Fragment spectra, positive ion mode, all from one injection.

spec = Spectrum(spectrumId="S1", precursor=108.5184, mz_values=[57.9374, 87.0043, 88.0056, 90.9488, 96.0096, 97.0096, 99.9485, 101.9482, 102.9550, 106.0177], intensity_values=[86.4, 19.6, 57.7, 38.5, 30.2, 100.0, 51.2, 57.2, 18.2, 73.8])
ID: Reads as inorganic or metal-containing ion. This scan alone may not settle the call. Elutes at 733 s.

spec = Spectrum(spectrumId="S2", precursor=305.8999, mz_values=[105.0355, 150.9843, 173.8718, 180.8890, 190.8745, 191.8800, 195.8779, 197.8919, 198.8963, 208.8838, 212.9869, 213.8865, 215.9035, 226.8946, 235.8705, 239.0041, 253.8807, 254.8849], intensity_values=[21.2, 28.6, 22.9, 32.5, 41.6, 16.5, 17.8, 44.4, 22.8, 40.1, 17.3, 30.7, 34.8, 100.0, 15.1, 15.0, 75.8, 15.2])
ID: Reads as inorganic or metal-containing ion. Elutes at 741 s.

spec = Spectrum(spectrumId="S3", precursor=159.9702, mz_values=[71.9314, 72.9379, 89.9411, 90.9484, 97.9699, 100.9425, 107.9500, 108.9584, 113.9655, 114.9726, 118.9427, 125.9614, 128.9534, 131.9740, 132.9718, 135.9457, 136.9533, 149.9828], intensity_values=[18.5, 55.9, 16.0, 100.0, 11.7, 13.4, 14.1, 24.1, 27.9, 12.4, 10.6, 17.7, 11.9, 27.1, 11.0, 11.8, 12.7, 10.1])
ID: Reads as inorganic or metal-containing ion. Elutes at 742 s.

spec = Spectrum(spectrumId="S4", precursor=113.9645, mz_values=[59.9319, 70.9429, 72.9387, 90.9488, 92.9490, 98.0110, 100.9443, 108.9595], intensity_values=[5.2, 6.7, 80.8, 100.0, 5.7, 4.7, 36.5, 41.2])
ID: Reads as inorganic or metal-containing ion. Elutes at 744 s.

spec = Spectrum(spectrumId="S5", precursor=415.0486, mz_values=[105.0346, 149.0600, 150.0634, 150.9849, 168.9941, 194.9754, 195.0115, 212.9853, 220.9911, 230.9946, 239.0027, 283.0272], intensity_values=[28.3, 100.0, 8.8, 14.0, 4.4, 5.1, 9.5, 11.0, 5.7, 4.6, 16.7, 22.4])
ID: Ranked ion formulas (unconfirmed): C18H17ClN2NaO4S+ 0.09. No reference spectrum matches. Elutes at 744 s.

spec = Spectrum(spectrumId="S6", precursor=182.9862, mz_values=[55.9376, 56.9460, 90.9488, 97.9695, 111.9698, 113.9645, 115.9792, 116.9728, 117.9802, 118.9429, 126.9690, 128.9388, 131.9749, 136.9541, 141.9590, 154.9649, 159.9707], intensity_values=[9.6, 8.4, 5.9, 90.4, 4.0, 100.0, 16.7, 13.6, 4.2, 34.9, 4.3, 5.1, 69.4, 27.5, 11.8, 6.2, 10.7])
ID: Reads as inorganic or metal-containing ion. Elutes at 745 s.

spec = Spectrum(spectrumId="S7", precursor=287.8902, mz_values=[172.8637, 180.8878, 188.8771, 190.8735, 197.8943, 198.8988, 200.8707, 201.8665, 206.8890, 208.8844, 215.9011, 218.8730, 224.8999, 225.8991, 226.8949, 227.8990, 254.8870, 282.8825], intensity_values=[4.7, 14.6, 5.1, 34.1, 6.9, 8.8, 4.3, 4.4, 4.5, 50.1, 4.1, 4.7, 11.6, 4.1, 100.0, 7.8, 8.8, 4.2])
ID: Reads as inorganic or metal-containing ion. Elutes at 746 s.

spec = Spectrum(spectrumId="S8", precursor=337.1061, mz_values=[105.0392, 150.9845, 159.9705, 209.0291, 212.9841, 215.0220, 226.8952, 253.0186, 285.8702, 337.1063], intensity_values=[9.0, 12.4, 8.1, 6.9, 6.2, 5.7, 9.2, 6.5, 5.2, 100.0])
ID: Tentative composition C18H18NaO5+. This scan alone may not settle the call. Elutes at 747 s.

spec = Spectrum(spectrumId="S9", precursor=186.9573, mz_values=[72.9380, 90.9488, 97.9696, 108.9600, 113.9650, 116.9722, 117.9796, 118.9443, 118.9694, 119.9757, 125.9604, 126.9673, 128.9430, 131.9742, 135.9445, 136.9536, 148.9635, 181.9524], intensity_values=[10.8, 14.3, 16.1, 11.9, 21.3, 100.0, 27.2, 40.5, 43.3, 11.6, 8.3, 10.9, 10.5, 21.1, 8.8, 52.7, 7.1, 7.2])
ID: Reads as inorganic or metal-containing ion. Elutes at 747 s.

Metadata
Instrument: maXis
Run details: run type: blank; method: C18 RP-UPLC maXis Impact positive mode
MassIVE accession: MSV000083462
